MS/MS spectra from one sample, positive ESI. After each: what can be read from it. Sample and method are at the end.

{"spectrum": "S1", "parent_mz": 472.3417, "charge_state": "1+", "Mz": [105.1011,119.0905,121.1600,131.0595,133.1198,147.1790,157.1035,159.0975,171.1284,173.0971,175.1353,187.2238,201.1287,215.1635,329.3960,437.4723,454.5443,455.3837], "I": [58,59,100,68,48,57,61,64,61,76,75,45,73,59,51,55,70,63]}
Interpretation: Tentative composition C29H46NO4+. RT 16.2 min.

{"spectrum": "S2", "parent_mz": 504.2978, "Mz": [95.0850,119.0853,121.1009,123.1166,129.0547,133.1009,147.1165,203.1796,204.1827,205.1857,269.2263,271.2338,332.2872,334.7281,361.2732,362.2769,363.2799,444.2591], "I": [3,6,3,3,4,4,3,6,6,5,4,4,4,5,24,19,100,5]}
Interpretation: Mass differences fit C2H8NO4P to 363.2799. Small ions: 119.0853 C9H11+. No formula scored well. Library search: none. RT 16.2 min.

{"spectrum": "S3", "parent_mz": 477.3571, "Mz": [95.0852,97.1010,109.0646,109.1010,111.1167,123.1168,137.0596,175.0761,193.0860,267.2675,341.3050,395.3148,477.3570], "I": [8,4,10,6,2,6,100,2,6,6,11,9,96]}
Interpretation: Tentative formulas, best first: C29H49O5+ 0.76. Assuming C29H49O5+: fragment formulas: 395.3148 C24H43O4+, 341.3050 C21H41O3+, 267.2675 C18H35O+, 193.0860 C11H13O3+, 137.0596 C8H9O2+, 123.1168 C9H15+, 109.1010 C8H13+, 109.0646 C7H9O+, 97.1010 C7H13+, 95.0852 C7H11+. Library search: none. RT 17.0 min.

{"spectrum": "S4", "parent_mz": 688.5198, "charge_state": "1+", "Mz": [131.0698,133.0857,177.1119,184.0729,221.1388], "I": [4,100,24,14,3], "ion": ["","C6H13O3+","C8H17O4+","C9H12O4+•",""]}
Interpretation: [M+NH4]+ of C34H70O12; a weak lead is CCCCCCCCCCCCOCCOCCOCCOCCOCCOCCOCCOCCOCCOCCOCCO or something close to it. Likely class: Organooxygen compounds. (p = 0.67). RT 16.7 min.
Structure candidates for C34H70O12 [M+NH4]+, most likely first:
- CCCCCCCCCCCCOCCOCCOCCOCCOCCOCCOCCOCCOCCOCCOCCO: 67%
- none of these: 33%

{"spectrum": "S5", "parent_mz": 458.3472, "Mz": [102.0116,121.0647,133.0858,147.0801,152.2012,163.8849,165.0909,177.1113,209.1168,227.1296,247.2051,271.1556,291.2314,315.1801,339.7239,366.1784,435.8868,441.3261], "I": [4,98,100,15,4,4,94,13,38,6,48,9,54,77,4,4,5,6], "ion": ["","C8H9O+","","C10H11O+","","","C10H13O2+","","C12H17O3+","","C17H27O+","","","C16H27O6+","","","",""]}
Interpretation: [M+NH4]+ of C25H44O6; a weak lead is CCCCCCC(C)(C)c1ccc(OCCOCCOCCOCCOCCO)cc1 or something close to it. (p = 0.52). RT 17.0 min.
Structure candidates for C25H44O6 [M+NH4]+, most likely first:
- CCCCCCC(C)(C)c1ccc(OCCOCCOCCOCCOCCO)cc1: 43%
- CCCCCCCCCc1ccc(OCCOCCOCCOCCOCCO)cc1: 11%
- CCCCCC(C)(CC)c1ccc(OCCOCCOCCOCCOCCO)cc1: 4%
- CCC(C)CCC(CC)c1ccc(OCCOCCOCCOCCOCCO)cc1: 4%
- none of these: 38%

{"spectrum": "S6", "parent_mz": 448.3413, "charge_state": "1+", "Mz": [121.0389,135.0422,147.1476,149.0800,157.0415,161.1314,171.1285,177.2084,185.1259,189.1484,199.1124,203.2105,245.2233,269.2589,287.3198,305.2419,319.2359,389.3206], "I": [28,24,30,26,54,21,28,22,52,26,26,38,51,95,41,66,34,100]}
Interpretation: Tentative composition C27H46NO4+. Much of the strong signal is not assigned to this ion. RT 16.6 min.

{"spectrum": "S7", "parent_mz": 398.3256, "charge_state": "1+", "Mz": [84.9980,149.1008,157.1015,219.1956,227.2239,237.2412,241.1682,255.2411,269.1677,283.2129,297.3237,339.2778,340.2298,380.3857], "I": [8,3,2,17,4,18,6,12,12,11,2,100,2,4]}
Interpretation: Tentative formulas, best first: C23H44NO4+ 0.53. Top candidate: [M+H]+ of C23H43NO4. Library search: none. RT 16.5 min.

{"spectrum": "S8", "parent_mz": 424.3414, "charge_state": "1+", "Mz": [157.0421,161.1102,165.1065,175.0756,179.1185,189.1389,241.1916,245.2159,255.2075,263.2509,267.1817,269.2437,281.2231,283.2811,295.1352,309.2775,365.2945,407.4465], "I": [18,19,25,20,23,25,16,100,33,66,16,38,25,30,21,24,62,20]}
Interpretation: Tentative composition C25H46NO4+. A better scan would help confirm this. RT 16.9 min.

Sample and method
Organism: Papio anubis
MS platform: LTQ Orbitrap Velos (Thermo Scientific)
Preparation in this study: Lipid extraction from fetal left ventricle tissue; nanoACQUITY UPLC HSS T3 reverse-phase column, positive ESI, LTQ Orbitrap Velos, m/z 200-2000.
Material: fetal cardiac tissue
Data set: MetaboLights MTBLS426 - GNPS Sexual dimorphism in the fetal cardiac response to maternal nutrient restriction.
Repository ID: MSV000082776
